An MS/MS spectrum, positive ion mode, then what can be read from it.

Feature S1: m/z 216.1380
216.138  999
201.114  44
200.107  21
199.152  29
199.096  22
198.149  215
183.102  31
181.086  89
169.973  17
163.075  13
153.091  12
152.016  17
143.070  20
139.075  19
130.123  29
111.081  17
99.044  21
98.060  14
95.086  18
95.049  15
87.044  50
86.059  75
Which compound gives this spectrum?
Best ion formula, uncertain: C14H18NO+. RT 1.9 min.

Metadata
Listed for the study as a whole: Homo sapiens, environmental samples
Mass spectrometer: Orbitrap (Q-Exactive)
Preparation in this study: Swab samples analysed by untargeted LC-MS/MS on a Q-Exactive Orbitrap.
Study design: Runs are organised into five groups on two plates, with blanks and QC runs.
Material: swab
Repository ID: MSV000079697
